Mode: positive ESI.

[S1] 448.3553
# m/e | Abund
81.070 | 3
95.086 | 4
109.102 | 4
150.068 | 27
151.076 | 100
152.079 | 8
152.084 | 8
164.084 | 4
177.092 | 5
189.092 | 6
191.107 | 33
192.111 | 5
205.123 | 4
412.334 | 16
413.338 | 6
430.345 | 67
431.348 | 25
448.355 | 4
Neutral losses: H2O to 430.345, 2 H2O to 412.334. Tentative formulas, best first: C24H51NO4P+ 0.37; C26H46N3O3+ 0.14. RT = 335 s

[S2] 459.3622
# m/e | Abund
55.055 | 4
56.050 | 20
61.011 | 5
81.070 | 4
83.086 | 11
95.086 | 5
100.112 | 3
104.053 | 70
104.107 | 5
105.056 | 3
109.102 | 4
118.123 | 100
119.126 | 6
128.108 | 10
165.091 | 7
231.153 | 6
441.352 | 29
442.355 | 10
C25H51N2O3S+; most likely C25H50N2O3S as [M+H]+. No structure assigned. This scan alone may not settle the call. RT = 335 s.
Assigned peaks: 55.055 C4H7+ | 56.050 C3H6N+ | 61.011 C2H5S+ | 81.070 C6H9+ | 83.086 C6H11+ | 95.086 C7H11+ | 104.053 C4H10NS+ | 104.107 C5H14NO+ | 109.102 C8H13+ | 118.123 C6H16NO+ | 128.108 C7H14NO+ | 165.091 C10H13O2+ | 231.153 C11H23N2OS+ | 441.352 C25H49N2O2S+ (H2O lost)

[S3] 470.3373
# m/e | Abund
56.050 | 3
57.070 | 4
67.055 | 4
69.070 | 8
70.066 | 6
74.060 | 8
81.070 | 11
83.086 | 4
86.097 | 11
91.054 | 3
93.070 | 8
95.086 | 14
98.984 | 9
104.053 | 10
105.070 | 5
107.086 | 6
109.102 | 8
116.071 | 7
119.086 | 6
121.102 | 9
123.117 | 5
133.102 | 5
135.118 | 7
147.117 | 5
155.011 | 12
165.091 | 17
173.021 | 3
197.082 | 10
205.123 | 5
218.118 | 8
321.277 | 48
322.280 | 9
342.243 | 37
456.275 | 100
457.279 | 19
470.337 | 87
Low-mass fragments fit 147.117 C11H15+, 135.118 C10H15+, 133.102 C10H13+, 123.117 C9H15+, 121.102 C9H13+, 119.086 C9H11+, 116.071 C5H10NO2+, 109.102 C8H13+, 107.086 C8H11+, 95.086 C7H11+, 93.070 C7H9+, 86.097 C5H12N+, 81.070 C6H9+, 74.060 C3H8NO+, 70.066 C4H8N+, 69.070 C5H9+. RT = 336 s

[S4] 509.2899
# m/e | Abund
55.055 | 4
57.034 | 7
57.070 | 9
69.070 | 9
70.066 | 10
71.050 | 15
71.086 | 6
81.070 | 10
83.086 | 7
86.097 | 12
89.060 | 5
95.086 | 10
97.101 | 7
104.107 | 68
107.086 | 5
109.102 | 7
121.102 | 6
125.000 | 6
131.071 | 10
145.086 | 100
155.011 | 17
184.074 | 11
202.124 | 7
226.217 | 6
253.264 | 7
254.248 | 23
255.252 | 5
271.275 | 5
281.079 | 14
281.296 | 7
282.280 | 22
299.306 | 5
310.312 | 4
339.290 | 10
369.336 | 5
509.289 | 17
Tentative composition C23H45N2O8S+. The call may need more than this one scan. RT = 336 s.
Ranked candidates for C23H44N2O8S [M+H]+: 10% C[N+](C)(C)CC(CC(=O)[O-])OC(=O)CCCCCCCCCCCCC(=O)NCCS(=O)(=O)O (in silico) | 90% none of these
Assigned peaks: 55.055 C4H7+ | 57.034 C3H5O+ | 57.070 C4H9+ | 69.070 C5H9+ | 70.066 C4H8N+ | 71.050 C4H7O+ | 71.086 C5H11+ | 81.070 C6H9+ | 83.086 C6H11+ | 86.097 C5H12N+ | 89.060 C4H9O2+ | 95.086 C7H11+ | 97.101 C7H13+ | 104.107 C5H14NO+ | 107.086 C8H11+ | 109.102 C8H13+ | 121.102 C9H13+ | 131.071 C6H11O3+ | 145.086 C7H13O3+ | 184.074 C9H12O4+• | 202.124 C13H16NO+ | 226.217 C14H28NO+ | 253.264 C16H33N2+ | 254.248 C16H32NO+ | 271.275 C16H35N2O+ | 281.296 C18H37N2+ | 282.280 C18H36NO+ | 299.306 C18H39N2O+ | 310.312 C20H40NO+ | 339.290 C21H39O3+ | 509.289 precursor

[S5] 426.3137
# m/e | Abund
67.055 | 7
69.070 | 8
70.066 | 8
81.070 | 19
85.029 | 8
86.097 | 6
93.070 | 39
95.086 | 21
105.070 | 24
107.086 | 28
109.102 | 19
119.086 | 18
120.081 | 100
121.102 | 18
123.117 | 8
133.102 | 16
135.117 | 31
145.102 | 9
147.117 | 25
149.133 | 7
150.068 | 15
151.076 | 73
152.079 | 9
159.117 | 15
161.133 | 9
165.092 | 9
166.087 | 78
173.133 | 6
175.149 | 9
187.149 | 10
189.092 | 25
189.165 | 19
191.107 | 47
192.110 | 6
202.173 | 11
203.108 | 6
Low-mass fragments fit 173.133 C13H17+, 161.133 C12H17+, 159.117 C12H15+, 151.076 C9H11O2+, 149.133 C11H17+, 147.117 C11H15+, 145.102 C11H13+, 135.117 C10H15+, 133.102 C10H13+, 123.117 C9H15+, 121.102 C9H13+, 120.081 C8H10N+, 119.086 C9H11+, 109.102 C8H13+, 107.086 C8H11+, 105.070 C8H9+, 95.086 C7H11+, 93.070 C7H9+, 86.097 C5H12N+, 85.029 C4H5O2+, 81.070 C6H9+, 70.066 C4H8N+, 69.070 C5H9+, 67.055 C5H7+. Possible markers: 120.081 (phenylalanine immonium). Tentative formulas, best first: C24H45NO3P+ 0.47. RT = 337 s

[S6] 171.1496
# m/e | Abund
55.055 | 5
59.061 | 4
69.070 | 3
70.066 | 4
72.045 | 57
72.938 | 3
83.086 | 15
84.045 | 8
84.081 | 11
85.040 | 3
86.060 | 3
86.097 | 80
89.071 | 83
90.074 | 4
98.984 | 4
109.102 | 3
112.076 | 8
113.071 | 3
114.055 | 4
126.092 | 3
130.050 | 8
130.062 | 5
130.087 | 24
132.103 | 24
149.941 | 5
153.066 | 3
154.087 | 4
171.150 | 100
C9H19N2O+; most likely C9H18N2O as [M+H]+. No structure assigned. RT = 337 s.
Ranked candidates for C9H18N2O [M+H]+: 45% 3-Cyclohexyl-1,1-dimethylurea, CN(C)C(=O)NC1CCCCC1 | 55% none of these
Assigned peaks: 55.055 C4H7+ | 59.061 C2H7N2+ | 70.066 C4H8N+ | 72.045 C3H6NO+ (C6H13N lost) | 83.086 C6H11+ (C3H8N2O lost) | 84.045 C4H6NO+ (C5H13N lost) | 84.081 C5H10N+ (C4H9NO lost) | 86.097 C5H12N+ (C4H7NO lost) | 89.071 C3H9N2O+ (C6H10 lost) | 112.076 C6H10NO+ (C3H9N lost) | 113.071 C5H9N2O+ (C4H10 lost) | 171.150 precursor

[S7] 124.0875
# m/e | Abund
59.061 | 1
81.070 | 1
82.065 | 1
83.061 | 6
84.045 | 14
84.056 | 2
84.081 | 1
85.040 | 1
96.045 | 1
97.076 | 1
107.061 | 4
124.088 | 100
Ion formula C6H10N3+; adduct and structure open. RT = 338 s

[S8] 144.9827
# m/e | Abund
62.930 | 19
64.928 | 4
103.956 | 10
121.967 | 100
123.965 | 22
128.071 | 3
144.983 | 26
Reads as inorganic or metal-containing ion. RT = 339 s

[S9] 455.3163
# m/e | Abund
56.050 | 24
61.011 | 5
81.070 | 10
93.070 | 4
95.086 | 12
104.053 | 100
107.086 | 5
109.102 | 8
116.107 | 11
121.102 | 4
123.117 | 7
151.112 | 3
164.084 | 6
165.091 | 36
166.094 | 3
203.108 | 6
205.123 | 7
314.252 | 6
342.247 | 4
Ion formula C29H43O4+; adduct and structure open. This scan alone may not settle the call. Much of the strong signal is not assigned to this ion. RT = 339 s

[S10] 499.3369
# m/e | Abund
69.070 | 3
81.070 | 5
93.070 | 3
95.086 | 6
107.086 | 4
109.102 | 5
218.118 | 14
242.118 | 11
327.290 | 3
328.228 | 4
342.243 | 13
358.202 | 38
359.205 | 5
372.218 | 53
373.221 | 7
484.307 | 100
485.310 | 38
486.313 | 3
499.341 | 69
Low-mass fragments fit 109.102 C8H13+, 95.086 C7H11+, 81.070 C6H9+. RT = 339 s

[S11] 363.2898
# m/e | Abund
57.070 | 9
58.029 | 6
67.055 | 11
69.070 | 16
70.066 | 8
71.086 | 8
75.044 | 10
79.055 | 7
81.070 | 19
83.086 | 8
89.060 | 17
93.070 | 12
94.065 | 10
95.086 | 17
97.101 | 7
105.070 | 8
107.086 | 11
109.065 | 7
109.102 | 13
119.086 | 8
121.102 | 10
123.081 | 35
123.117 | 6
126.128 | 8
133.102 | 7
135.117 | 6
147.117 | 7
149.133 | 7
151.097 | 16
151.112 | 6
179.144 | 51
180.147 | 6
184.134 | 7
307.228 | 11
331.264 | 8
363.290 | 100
Neutral losses: CH4O to 331.264, C4H8 to 307.228. Low-mass fragments fit 151.112 C10H15O+, 151.097 C6H15O4+, 149.133 C11H17+, 147.117 C11H15+, 135.117 C10H15+, 133.102 C10H13+, 126.128 C8H16N+, 123.117 C9H15+, 123.081 C8H11O+, 121.102 C9H13+, 119.086 C9H11+, 109.102 C8H13+, 109.065 C7H9O+, 107.086 C8H11+, 105.070 C8H9+, 97.101 C7H13+, 95.086 C7H11+, 94.065 C6H8N+, 93.070 C7H9+, 89.060 C4H9O2+, 83.086 C6H11+, 81.070 C6H9+, 79.055 C6H7+, 75.044 C3H7O2+, 71.086 C5H11+, 70.066 C4H8N+, 69.070 C5H9+, 67.055 C5H7+, 58.029 C2H4NO+, 57.070 C4H9+. Possible markers: 89.060 (polyethylene glycol unit), 70.066 (proline immonium). RT = 341 s

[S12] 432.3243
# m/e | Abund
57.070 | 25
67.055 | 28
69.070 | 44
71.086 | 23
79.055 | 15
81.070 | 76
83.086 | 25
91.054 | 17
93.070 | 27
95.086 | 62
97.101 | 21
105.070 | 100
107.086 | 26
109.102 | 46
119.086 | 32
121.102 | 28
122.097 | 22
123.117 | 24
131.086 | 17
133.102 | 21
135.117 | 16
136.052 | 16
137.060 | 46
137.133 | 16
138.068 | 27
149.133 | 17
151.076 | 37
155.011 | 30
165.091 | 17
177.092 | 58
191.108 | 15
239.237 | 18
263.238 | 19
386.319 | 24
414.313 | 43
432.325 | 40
Neutral losses: H2O to 414.313, CH2O2 to 386.319. Tentative formulas, best first: C23H47NO4P+ 0.56. Top candidate: [M+H]+ of C23H46NO4P. If C23H47NO4P+: assigned ions: 414.313 C23H45NO3P+, 263.238 C18H31O+, 239.237 C16H31O+, 149.133 C11H17+, 137.133 C10H17+, 135.117 C10H15+, 133.102 C10H13+, 131.086 C10H11+, 123.117 C9H15+, 122.097 C8H12N+, 121.102 C9H13+, 119.086 C9H11+, 109.102 C8H13+, 107.086 C8H11+, 105.070 C8H9+, 97.101 C7H13+, 95.086 C7H11+, 93.070 C7H9+, 91.054 C7H7+, 83.086 C6H11+, 81.070 C6H9+, 79.055 C6H7+, 71.086 C5H11+, 69.070 C5H9+, 67.055 C5H7+, 57.070 C4H9+. RT = 341 s

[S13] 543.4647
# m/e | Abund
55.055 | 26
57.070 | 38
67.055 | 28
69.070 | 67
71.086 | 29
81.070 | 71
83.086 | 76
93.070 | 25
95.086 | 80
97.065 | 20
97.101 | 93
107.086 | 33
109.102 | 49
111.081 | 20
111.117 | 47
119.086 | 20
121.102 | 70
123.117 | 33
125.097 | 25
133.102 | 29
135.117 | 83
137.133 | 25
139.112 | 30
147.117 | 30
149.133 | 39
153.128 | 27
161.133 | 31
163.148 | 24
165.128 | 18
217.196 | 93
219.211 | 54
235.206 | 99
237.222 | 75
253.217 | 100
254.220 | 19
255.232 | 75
Low-mass fragments fit 165.128 C11H17O+, 163.148 C12H19+, 161.133 C12H17+, 153.128 C10H17O+, 149.133 C11H17+, 147.117 C11H15+, 139.112 C9H15O+, 137.133 C10H17+, 135.117 C10H15+, 133.102 C10H13+, 125.097 C8H13O+, 123.117 C9H15+, 121.102 C9H13+, 119.086 C9H11+, 111.117 C8H15+, 111.081 C7H11O+, 109.102 C8H13+, 107.086 C8H11+, 97.101 C7H13+, 97.065 C6H9O+, 95.086 C7H11+, 93.070 C7H9+, 83.086 C6H11+, 81.070 C6H9+, 71.086 C5H11+, 69.070 C5H9+, 67.055 C5H7+, 57.070 C4H9+, 55.055 C4H7+. RT = 342 s

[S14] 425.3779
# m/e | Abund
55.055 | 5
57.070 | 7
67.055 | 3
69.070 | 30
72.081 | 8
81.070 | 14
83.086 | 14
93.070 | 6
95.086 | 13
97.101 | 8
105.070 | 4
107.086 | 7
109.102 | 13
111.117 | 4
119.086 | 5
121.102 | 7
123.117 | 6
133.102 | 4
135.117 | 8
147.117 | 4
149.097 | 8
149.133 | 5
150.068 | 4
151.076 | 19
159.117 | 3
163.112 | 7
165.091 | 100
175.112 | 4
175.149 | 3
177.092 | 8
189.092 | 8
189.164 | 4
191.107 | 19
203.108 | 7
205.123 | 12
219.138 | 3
Tentative composition C30H49O+. Much of the strong signal is not assigned to this ion. RT = 342 s

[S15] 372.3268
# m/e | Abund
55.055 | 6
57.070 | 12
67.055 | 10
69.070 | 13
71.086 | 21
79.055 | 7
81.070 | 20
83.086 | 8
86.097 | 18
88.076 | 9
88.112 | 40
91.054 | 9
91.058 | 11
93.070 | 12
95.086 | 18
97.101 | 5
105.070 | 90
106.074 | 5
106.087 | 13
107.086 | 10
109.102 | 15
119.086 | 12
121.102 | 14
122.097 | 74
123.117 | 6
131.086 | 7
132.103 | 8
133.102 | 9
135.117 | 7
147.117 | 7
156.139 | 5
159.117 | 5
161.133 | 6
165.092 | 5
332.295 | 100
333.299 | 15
C25H42NO+; most likely C25H41NO as [M+H]+. No structure assigned. RT = 342 s.
Assigned peaks: 55.055 C4H7+ | 57.070 C4H9+ | 67.055 C5H7+ | 69.070 C5H9+ | 71.086 C5H11+ | 79.055 C6H7+ | 81.070 C6H9+ | 83.086 C6H11+ | 86.097 C5H12N+ | 88.076 C4H10NO+ | 88.112 C5H14N+ | 91.054 C7H7+ | 93.070 C7H9+ | 95.086 C7H11+ | 97.101 C7H13+ | 105.070 C8H9+ | 107.086 C8H11+ | 109.102 C8H13+ | 119.086 C9H11+ | 121.102 C9H13+ | 122.097 C8H12N+ | 123.117 C9H15+ | 131.086 C10H11+ | 133.102 C10H13+ | 135.117 C10H15+ | 147.117 C11H15+ | 156.139 C9H18NO+ | 159.117 C12H15+ | 161.133 C12H17+ | 332.295 C22H38NO+ (C3H4 lost)

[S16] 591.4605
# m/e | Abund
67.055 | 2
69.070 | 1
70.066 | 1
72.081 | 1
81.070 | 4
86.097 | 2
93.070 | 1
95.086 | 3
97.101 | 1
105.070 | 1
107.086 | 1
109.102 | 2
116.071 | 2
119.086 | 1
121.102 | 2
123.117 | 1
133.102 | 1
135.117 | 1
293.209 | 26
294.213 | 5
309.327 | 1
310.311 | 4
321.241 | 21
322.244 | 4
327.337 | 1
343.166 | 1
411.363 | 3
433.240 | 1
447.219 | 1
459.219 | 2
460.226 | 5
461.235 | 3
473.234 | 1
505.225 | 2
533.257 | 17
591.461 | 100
C34H64NaO6+; most likely C34H64O6 as [M+Na]+. No structure assigned. This ion alone may not settle the call. RT = 343 s.
Assigned peaks: 67.055 C5H7+ | 69.070 C5H9+ | 81.070 C6H9+ | 93.070 C7H9+ | 95.086 C7H11+ | 105.070 C8H9+ | 107.086 C8H11+ | 109.102 C8H13+ | 121.102 C9H13+ | 123.117 C9H15+ | 133.102 C10H13+ | 135.117 C10H15+ | 293.209 C16H30NaO3+ | 321.241 C18H34NaO3+ | 591.461 precursor

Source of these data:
Sample origin: Mus musculus
Acquired on: Q-Exactive
Preparation in this study: Fecal extracts analysed on Vanquish UHPLC with Q Exactive MS, Kinetex C18 column (50x2 mm, 1.7 um); features detected with MZmine 4.2 and feature-based molecular networking.
Material: feces
Genotype: Apoe knockout
Study: ApoEKO IHC mousegut
